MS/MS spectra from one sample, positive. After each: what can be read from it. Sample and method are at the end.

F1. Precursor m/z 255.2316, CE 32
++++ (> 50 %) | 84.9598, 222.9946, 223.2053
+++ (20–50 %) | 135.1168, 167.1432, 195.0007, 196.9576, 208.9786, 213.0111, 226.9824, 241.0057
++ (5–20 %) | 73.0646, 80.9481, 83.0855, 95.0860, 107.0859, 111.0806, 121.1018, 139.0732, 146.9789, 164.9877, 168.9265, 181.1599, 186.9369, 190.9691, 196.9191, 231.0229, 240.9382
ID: Ion formula C16H31O2+; adduct and structure open. A better scan would help confirm this. Much of the strong signal is not assigned to this ion. The spectrum may be mixed. tR 13.6 min.

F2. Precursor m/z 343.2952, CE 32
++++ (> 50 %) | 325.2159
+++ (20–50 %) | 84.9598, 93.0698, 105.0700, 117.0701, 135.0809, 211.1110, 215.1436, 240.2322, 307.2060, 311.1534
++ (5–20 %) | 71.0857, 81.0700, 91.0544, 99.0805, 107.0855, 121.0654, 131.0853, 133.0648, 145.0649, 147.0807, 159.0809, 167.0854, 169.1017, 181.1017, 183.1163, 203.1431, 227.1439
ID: Ion formula C19H39N2O3+; adduct and structure open. A better scan would help confirm this. Estimated probability 0.98. The spectrum may be mixed. tR 13.6 min.
Peaks: 240.2322 C15H30NO+ (C4H9NO2 lost); 183.1163 C14H15+ (C5H24N2O3 lost); 169.1017 C13H13+ (C6H26N2O3 lost); 159.0809 C11H11O+ (C8H28N2O2 lost); 147.0807 C10H11O+ (C9H28N2O2 lost); 145.0649 C10H9O+ (C9H30N2O2 lost); 135.0809 C9H11O+; 133.0648 C9H9O+; 131.0853 C10H11+; 121.0654 C8H9O+; 117.0701 C9H9+; 107.0855 C8H11+; 105.0700 C8H9+; 99.0805 C6H11O+; 93.0698 C7H9+; 91.0544 C7H7+; 81.0700 C6H9+; 71.0857 C5H11+

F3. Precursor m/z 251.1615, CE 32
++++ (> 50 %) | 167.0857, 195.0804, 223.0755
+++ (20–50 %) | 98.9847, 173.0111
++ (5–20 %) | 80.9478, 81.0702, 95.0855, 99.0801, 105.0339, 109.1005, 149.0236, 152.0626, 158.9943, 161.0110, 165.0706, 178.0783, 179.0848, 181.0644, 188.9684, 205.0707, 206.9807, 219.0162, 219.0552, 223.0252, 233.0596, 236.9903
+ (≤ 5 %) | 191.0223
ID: Tentative composition C13H24NaO3+. This ion alone may not settle the call. Much of the strong signal is not assigned to this ion. The spectrum may be mixed. tR 13.5 min.

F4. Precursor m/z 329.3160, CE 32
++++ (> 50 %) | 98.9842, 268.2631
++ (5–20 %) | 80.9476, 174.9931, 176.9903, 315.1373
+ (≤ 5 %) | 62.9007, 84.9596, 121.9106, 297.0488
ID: Ion C19H41N2O2+, likely [M+H]+ of C19H40N2O2; structure open. Much of the strong signal is not assigned to this ion. The spectrum may be mixed. tR 13.5 min.

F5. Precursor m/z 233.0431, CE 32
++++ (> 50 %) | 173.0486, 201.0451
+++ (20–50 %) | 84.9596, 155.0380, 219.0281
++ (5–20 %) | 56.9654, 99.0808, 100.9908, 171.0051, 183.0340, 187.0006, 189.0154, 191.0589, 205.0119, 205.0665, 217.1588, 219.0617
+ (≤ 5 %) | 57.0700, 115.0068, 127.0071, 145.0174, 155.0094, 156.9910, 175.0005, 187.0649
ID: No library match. No confident formula. The spectrum may be mixed. tR 13.5 min.

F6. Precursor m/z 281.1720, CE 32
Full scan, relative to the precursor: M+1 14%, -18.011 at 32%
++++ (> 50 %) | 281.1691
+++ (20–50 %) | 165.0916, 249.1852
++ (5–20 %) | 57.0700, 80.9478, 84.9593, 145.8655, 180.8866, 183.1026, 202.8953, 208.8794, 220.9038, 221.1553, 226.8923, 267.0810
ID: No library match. No confident formula. Small ions: 57.0700 C4H9+. tR 13.6 min.

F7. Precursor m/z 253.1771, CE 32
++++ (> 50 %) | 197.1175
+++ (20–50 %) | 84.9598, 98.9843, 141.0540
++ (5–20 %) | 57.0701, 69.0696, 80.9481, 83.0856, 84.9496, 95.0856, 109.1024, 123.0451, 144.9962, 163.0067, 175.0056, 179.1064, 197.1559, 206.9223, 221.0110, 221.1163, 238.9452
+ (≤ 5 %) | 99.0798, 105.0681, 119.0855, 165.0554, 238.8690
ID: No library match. No confident formula. Small ions: 83.0856 C6H11+, 69.0696 C5H9+, 57.0701 C4H9+. The spectrum may be mixed. tR 13.5 min.

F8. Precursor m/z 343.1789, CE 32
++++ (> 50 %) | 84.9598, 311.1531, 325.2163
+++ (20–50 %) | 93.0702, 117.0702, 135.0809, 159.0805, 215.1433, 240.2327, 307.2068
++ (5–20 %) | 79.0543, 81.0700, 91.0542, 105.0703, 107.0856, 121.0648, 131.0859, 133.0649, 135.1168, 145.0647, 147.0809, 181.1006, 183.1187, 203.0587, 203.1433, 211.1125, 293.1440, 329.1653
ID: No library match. No confident formula. Mass differences fit CH4O to 311.1531. Small ions: 135.1168 C10H15+, 135.0809 C9H11O+, 131.0859 C10H11+, 121.0648 C8H9O+, 117.0702 C9H9+, 107.0856 C8H11+, 105.0703 C8H9+, 93.0702 C7H9+, 91.0542 C7H7+, 81.0700 C6H9+, 79.0543 C6H7+. The spectrum may be mixed. tR 13.6 min.

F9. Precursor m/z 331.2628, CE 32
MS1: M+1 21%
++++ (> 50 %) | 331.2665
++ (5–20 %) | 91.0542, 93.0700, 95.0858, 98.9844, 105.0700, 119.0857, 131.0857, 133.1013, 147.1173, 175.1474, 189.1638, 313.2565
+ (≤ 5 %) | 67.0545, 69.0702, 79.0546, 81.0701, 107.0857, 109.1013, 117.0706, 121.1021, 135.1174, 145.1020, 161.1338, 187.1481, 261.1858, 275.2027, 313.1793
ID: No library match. Ranked ion formulas (unconfirmed): C22H35O2+ 0.73. Under C22H35O2+: assigned ions: 261.1858 C17H25O2+, 189.1638 C14H21+, 187.1481 C14H19+, 175.1474 C13H19+, 147.1173 C11H15+, 145.1020 C11H13+, 135.1174 C10H15+, 133.1013 C10H13+, 131.0857 C10H11+, 121.1021 C9H13+, 119.0857 C9H11+, 117.0706 C9H9+, 109.1013 C8H13+, 107.0857 C8H11+, 105.0700 C8H9+, 95.0858 C7H11+, 93.0700 C7H9+, 91.0542 C7H7+, 81.0701 C6H9+, 79.0546 C6H7+, 69.0702 C5H9+, 67.0545 C5H7+. tR 13.5 min.

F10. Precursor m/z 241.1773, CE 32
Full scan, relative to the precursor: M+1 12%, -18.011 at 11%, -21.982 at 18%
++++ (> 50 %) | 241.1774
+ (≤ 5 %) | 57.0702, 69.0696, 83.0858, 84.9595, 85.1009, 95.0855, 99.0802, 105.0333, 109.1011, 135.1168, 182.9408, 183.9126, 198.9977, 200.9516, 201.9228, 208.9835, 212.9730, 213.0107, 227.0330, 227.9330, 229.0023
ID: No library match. No confident formula. Small ions: 85.1009 C6H13+, 57.0702 C4H9+. tR 13.6 min.

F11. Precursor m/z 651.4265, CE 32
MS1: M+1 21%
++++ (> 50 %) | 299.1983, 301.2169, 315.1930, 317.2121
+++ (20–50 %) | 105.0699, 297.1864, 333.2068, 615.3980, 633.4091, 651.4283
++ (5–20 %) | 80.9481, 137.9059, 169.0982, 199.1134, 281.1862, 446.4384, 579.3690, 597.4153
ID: Tentative composition C40H59O7+. This ion alone may not settle the call. tR 13.5 min.

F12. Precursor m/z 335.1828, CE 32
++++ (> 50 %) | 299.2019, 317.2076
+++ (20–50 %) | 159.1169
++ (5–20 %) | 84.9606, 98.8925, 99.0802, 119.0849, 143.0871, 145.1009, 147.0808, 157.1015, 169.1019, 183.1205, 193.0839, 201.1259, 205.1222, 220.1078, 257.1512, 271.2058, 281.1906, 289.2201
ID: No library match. No confident formula. Small ions: 169.1019 C13H13+, 159.1169 C12H15+, 157.1015 C12H13+, 145.1009 C11H13+, 99.0802 C6H11O+. The spectrum may be mixed. tR 13.5 min.

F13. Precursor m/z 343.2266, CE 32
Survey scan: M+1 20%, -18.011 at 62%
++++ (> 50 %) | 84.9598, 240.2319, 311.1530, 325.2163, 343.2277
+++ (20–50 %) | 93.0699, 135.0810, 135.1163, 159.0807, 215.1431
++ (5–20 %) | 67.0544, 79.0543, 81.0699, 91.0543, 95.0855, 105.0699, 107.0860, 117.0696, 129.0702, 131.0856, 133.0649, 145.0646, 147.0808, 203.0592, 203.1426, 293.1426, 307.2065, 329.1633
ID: Tentative composition C22H31O3+. Estimated probability 0.78. tR 13.5 min.
Peaks: 343.2277 C22H31O3+ precursor; 325.2163 C22H29O2+ (H2O lost); 307.2065 C22H27O+ (2 H2O lost); 215.1431 C15H19O+ (C7H12O2 lost); 203.1426 C14H19O+ (C8H12O2 lost); 159.0807 C11H11O+ (C11H20O2 lost); 147.0808 C10H11O+ (C12H20O2 lost); 145.0646 C10H9O+ (C12H22O2 lost); 135.1163 C10H15+; 135.0810 C9H11O+; 133.0649 C9H9O+; 131.0856 C10H11+; 129.0702 C10H9+; 117.0696 C9H9+; 107.0860 C8H11+; 105.0699 C8H9+; 95.0855 C7H11+; 93.0699 C7H9+; 91.0543 C7H7+; 81.0699 C6H9+; 79.0543 C6H7+; 67.0544 C5H7+

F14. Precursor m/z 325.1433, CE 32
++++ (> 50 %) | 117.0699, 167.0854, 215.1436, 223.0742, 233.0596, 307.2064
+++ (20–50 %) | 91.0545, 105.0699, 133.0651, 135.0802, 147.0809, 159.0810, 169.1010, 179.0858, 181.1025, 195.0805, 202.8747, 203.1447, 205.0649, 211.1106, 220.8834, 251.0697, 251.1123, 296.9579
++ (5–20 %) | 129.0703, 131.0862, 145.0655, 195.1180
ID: Ion C20H21O4+, likely [M+H]+ of C20H20O4; structure open. Estimated probability 0.72. The spectrum may be mixed. tR 13.6 min.
Peaks: 251.0697 C16H11O3+ (C4H10O lost); 205.0649 C15H9O+ (C5H12O3 lost); 195.1180 C15H15+ (C5H6O4 lost); 195.0805 C14H11O+ (C6H10O3 lost); 179.0858 C14H11+ (C6H10O4 lost); 169.1010 C13H13+ (C7H8O4 lost); 167.0854 C13H11+ (C7H10O4 lost); 159.0810 C11H11O+ (C9H10O3 lost); 147.0809 C10H11O+ (C10H10O3 lost); 145.0655 C10H9O+ (C10H12O3 lost); 135.0802 C9H11O+ (C11H10O3 lost); 133.0651 C9H9O+ (C11H12O3 lost); 131.0862 C10H11+ (C10H10O4 lost); 129.0703 C10H9+ (C10H12O4 lost); 117.0699 C9H9+; 105.0699 C8H9+; 91.0545 C7H7+

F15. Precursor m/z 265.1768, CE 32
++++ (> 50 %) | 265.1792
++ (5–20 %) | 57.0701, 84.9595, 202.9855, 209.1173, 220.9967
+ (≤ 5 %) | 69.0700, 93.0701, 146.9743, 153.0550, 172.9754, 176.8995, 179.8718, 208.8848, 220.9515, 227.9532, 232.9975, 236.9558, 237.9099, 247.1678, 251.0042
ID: Tentative composition C14H26NaO3+. This ion alone may not settle the call. The spectrum may be mixed. tR 13.5 min.

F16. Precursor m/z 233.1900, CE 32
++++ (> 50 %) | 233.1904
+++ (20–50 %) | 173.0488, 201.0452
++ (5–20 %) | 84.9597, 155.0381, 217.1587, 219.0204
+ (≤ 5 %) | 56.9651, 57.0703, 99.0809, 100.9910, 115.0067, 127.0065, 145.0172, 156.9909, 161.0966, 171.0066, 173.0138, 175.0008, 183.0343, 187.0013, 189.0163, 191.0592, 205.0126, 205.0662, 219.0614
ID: Tentative composition C16H25O+. The call may need more than this one scan. The spectrum may be mixed. tR 13.6 min.

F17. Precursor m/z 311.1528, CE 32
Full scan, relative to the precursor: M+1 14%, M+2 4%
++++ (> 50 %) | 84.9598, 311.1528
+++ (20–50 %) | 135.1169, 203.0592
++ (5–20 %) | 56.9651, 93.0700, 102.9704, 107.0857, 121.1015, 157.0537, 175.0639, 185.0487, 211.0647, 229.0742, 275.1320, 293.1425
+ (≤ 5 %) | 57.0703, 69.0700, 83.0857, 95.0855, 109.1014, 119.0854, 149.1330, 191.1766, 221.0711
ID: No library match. No confident formula. Mass differences fit H2O to 293.1425, 2 H2O to 275.1320. Small ions: 135.1169 C10H15+, 121.1015 C9H13+, 107.0857 C8H11+, 93.0700 C7H9+. tR 13.5 min.

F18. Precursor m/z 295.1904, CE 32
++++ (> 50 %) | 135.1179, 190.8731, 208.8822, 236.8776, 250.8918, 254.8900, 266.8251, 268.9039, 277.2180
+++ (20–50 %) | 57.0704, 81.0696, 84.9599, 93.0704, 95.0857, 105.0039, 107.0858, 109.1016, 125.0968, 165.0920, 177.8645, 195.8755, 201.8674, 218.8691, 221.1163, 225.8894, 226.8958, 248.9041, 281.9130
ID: Tentative composition C17H27O4+. The call may need more than this one scan. Much of the strong signal is not assigned to this ion. The spectrum may be mixed. tR 13.5 min.

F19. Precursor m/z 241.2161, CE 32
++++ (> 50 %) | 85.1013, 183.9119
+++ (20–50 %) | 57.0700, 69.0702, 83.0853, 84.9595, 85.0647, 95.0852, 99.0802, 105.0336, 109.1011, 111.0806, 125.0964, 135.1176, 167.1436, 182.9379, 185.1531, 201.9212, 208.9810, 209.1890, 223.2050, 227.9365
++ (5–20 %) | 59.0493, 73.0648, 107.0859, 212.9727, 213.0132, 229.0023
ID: Ion C15H29O2+, likely [M+H]+ of C15H28O2; structure open. Estimated probability 0.93. The spectrum may be mixed. tR 13.6 min.
Peaks: 223.2050 C15H27O+ (H2O lost); 185.1531 C11H21O2+ (C4H8 lost); 167.1436 C11H19O+ (C4H10O lost); 125.0964 C8H13O+ (C7H16O lost); 111.0806 C7H11O+ (C8H18O lost); 109.1011 C8H13+ (C7H16O2 lost); 107.0859 C8H11+ (C7H18O2 lost); 99.0802 C6H11O+ (C9H18O lost); 95.0852 C7H11+ (C8H18O2 lost); 85.1013 C6H13+ (C9H16O2 lost); 85.0647 C5H9O+ (C10H20O lost); 83.0853 C6H11+ (C9H18O2 lost); 73.0648 C4H9O+ (C11H20O lost); 69.0702 C5H9+ (C10H20O2 lost); 59.0493 C3H7O+ (C12H22O lost); 57.0700 C4H9+ (C11H20O2 lost)

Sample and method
Organism: Homo sapiens
Instrument: Thermo Q Exactive HF-X Orbitrap
Sample metadata: clinical group: low semen quality; birth outcome: Not-live birth; material: seminal plasma; chromatography: Reversed phase; Acquity UPLC HSS T3 C18 (100 x 2.1mm, 1.8um); seminal quality: LSQ
Study: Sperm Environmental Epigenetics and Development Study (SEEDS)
